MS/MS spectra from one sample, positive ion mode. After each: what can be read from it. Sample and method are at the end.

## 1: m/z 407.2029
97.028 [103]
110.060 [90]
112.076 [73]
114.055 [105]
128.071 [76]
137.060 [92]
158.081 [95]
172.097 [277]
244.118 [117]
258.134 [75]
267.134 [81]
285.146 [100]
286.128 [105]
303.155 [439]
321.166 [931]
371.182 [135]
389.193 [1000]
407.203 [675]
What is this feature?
Precursor loses H2O to 389.193, 2 H2O to 371.182. Tentative composition C17H31N2O9+. This scan alone may not settle the call. Confidence 0.69. Retention 42 s.

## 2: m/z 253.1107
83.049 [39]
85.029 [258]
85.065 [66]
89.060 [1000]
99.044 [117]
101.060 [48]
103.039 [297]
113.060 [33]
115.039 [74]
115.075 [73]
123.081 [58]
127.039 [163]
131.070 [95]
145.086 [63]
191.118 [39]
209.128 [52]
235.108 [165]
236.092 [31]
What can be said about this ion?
Fragments with one fitting formula: 145.086 C7H13O3+, 131.070 C6H11O3+, 123.081 C8H11O+, 115.075 C6H11O2+, 103.039 C4H7O3+, 89.060 C4H9O2+, 85.065 C5H9O+. Commonly read as 89.060 (polyethylene glycol unit), though other structures fit. Tentative formulas, best first: C10H21O5S+ 0.39. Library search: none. Retention 42 s.

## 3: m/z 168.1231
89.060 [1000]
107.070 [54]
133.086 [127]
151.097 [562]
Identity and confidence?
Precursor loses NH3 to 151.097, H2O + NH3 to 133.086. [M+NH4]+ of C6H14O4, probably Triethylene glycol, OCCOCCOCCO. Confidence 0.81. Retention 62 s.
Structure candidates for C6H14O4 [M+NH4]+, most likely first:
  Triethylene glycol, OCCOCCOCCO 81%
  none of these 19%

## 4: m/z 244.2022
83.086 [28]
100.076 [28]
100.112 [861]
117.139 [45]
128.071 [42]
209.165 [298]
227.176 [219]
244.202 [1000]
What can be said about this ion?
Precursor loses NH3 to 227.176, H2O + NH3 to 209.165. [M+H]+ of C12H25N3O2; best candidate, uncertain: N'-(6-aminohexyl)hexanediamide, NCCCCCCNC(=O)CCCCC(N)=O. Confidence 0.52. Retention 63 s.
Structure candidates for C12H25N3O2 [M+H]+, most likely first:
  N'-(6-aminohexyl)hexanediamide, NCCCCCCNC(=O)CCCCC(N)=O 52%
  none of these 48%

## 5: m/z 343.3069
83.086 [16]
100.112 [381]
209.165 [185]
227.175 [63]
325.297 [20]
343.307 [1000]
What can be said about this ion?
[M+H]+ of C18H38N4O2; best candidate, uncertain: N,N'-bis(6-aminohexyl)hexanediamide, NCCCCCCNC(=O)CCCCC(=O)NCCCCCCN. Confidence 0.58. Retention 96 s.
Structure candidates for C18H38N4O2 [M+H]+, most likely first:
  N,N'-bis(6-aminohexyl)hexanediamide, NCCCCCCNC(=O)CCCCC(=O)NCCCCCCN 58%
  none of these 42%

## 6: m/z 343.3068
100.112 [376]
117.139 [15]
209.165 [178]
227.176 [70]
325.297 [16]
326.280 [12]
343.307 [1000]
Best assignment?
[M+H]+ of C18H38N4O2; best candidate, uncertain: N,N'-bis(6-aminohexyl)hexanediamide, NCCCCCCNC(=O)CCCCC(=O)NCCCCCCN. Confidence 0.58. Retention 101 s.
Structure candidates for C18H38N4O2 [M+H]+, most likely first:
  N,N'-bis(6-aminohexyl)hexanediamide, NCCCCCCNC(=O)CCCCC(=O)NCCCCCCN 58%
  none of these 42%

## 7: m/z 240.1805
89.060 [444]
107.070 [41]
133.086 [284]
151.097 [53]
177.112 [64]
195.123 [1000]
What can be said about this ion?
Precursor loses C2H7N to 195.123. [M+NH4]+ of C10H22O5, probably 3,6,9,12-Tetraoxatetradecan-1-ol, CCOCCOCCOCCOCCO. Confidence 0.73. Retention 105 s.
Structure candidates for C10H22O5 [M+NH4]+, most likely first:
  3,6,9,12-Tetraoxatetradecan-1-ol, CCOCCOCCOCCOCCO 73%
  none of these 27%

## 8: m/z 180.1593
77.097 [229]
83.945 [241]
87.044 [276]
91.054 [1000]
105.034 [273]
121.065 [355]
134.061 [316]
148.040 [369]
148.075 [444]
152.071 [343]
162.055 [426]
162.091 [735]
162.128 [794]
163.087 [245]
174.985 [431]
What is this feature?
Formula: undetermined. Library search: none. Retention 108 s.

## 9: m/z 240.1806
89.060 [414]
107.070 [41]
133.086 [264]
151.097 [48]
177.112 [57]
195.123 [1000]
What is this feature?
Precursor loses C2H7N to 195.123. [M+NH4]+ of C10H22O5, probably 3,6,9,12-Tetraoxatetradecan-1-ol, CCOCCOCCOCCOCCO. Class: Organooxygen compounds. Confidence 0.73. Retention 110 s.
Structure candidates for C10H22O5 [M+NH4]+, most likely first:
  3,6,9,12-Tetraoxatetradecan-1-ol, CCOCCOCCOCCOCCO 73%
  none of these 27%

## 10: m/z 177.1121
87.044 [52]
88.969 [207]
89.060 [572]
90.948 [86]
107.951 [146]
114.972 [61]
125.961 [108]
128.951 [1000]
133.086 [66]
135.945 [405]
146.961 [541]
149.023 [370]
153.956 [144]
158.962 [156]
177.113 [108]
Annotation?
Ion formula C8H17O4+; adduct and structure open. Some main peaks are unassigned, so the spectrum may be mixed. Retention 112 s.

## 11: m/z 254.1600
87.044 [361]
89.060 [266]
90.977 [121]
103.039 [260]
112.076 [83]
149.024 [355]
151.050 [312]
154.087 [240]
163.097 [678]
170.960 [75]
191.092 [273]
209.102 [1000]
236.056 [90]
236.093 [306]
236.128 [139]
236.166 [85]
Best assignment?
Precursor loses C2H7N to 209.102, C3H9NO2 to 163.097. Tentative composition C10H24NO6+. Confidence 0.59. Retention 117 s.

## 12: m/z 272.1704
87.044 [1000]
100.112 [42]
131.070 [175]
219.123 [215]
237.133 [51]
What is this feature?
Likely formula C10H22O7 ([M+NH4]+, ion C10H26NO7+). Confidence 0.83. Retention 129 s.

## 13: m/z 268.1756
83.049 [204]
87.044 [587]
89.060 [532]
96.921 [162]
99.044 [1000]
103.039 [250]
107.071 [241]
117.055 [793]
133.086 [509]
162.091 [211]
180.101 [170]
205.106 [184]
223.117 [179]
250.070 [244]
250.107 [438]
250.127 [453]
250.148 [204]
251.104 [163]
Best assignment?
Precursor loses C2H7N to 223.117. Likely formula C11H22O6 ([M+NH4]+, ion C11H26NO6+). Confidence 0.83. Retention 136 s.

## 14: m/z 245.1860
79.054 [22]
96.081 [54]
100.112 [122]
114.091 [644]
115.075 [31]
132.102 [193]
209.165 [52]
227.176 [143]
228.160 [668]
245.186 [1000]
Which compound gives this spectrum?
Precursor loses NH3 to 228.160, H2O to 227.176. [M+H]+ of C12H24N2O3, probably N-(6-aminohexanoyl)-6-aminohexanoic acid, NCCCCCC(=O)NCCCCCC(=O)O. Class: Fatty Acyls. Confidence 0.74. Retention 137 s.
Structure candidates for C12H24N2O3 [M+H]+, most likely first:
  N-(6-aminohexanoyl)-6-aminohexanoic acid, NCCCCCC(=O)NCCCCCC(=O)O 74%
  none of these 26%

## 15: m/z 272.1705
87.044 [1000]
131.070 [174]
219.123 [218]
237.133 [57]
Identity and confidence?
Likely formula C10H22O7 ([M+NH4]+, ion C10H26NO7+). Confidence 0.83. Retention 139 s.

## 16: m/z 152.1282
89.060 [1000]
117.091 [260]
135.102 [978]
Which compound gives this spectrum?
Precursor loses NH3 to 135.102, H2O + NH3 to 117.091. [M+NH4]+ of C6H14O3, probably 2-(2-Ethoxyethoxy)ethanol, CCOCCOCCO. Confidence 0.77. Retention 144 s.
Structure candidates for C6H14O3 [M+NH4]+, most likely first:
  2-(2-Ethoxyethoxy)ethanol, CCOCCOCCO 77%
  none of these 23%

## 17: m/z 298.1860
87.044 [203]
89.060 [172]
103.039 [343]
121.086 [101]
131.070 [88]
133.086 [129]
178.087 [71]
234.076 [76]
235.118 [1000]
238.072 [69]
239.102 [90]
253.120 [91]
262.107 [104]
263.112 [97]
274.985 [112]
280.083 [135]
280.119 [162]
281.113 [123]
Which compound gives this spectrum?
Likely formula C12H24O7 ([M+NH4]+, ion C12H28NO7+). This scan alone may not settle the call. Confidence 0.74. Retention 145 s.
Structure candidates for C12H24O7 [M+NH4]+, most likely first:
  CCOC(=O)COCCOCCOCCOCCO 21%
  none of these 79%

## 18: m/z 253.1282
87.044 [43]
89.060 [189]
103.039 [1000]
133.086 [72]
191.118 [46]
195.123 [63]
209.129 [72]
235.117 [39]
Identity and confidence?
[M+H]+ of C10H20O7; best candidate, uncertain: O=C(CO)OCCOCCOCCOCCO. Confidence 0.52. Retention 146 s.
Structure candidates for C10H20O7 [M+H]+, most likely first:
  O=C(CO)OCCOCCOCCOCCO 52%
  none of these 48%

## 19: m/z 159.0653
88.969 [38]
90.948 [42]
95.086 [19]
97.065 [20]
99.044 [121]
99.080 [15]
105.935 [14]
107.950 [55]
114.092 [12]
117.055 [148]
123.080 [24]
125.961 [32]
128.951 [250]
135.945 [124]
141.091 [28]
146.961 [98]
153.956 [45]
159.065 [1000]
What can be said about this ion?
Precursor loses C2H2O to 117.055, C2H4O2 to 99.044. Likely formula C7H10O4 ([M+H]+, ion C7H11O4+). Retention 158 s.

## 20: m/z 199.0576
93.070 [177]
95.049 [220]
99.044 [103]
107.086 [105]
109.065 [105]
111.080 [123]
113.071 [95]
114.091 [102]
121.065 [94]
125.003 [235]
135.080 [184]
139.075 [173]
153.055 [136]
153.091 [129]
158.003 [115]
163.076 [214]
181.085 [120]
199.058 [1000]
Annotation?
Ion formula C7H12NaO5+; adduct and structure open. This ion alone may not settle the call. Retention 164 s.

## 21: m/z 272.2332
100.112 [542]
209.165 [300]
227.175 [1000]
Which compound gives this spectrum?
Precursor loses C2H7N to 227.175. Tentative composition C14H30N3O2+. This scan alone may not settle the call. Confidence 0.73. Retention 179 s.

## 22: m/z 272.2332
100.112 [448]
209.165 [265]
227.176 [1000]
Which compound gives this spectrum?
Precursor loses C2H7N to 227.176. Tentative composition C14H30N3O2+. This scan alone may not settle the call. Confidence 0.73. Retention 186 s.

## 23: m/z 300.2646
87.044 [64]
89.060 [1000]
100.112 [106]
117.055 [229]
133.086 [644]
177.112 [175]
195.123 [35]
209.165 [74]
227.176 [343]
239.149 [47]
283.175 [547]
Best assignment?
Fragments with one fitting formula: 100.112 C6H14N+, 89.060 C4H9O2+, 87.044 C4H7O2+. Commonly read as 89.060 (polyethylene glycol unit), though other structures fit. Formula: undetermined. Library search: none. Retention 187 s.

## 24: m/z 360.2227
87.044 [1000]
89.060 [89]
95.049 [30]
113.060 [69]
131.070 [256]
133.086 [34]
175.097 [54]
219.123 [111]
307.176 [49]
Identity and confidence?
Tentative composition C14H34NO9+. This ion alone may not settle the call. Confidence 0.89. Retention 189 s.

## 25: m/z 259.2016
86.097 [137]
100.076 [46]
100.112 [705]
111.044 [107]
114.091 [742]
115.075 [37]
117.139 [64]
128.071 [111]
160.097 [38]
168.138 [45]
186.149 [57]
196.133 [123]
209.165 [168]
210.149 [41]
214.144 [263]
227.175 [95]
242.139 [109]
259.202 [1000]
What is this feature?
Precursor loses CH4O to 227.175, C2H7N to 214.144. [M+H]+ of C13H26N2O3; a weak lead is 7-(6-aminohexylamino)-7-oxoheptanoic acid, NCCCCCCNC(=O)CCCCCC(=O)O or something close to it. Class: Fatty Acyls. Confidence 0.51. Retention 193 s.
Structure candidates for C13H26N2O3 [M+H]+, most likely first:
  7-(6-aminohexylamino)-7-oxoheptanoic acid, NCCCCCCNC(=O)CCCCCC(=O)O 22%
  none of these 78%

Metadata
Source given for the study: environmental samples
Acquired on: Q Exactive
Study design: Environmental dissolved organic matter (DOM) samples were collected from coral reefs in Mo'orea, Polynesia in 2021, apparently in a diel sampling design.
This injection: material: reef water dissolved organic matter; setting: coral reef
Dataset: Moorea2021 Diel PearlJam Recharge
Keywords: Coral reefs, DOM
Repository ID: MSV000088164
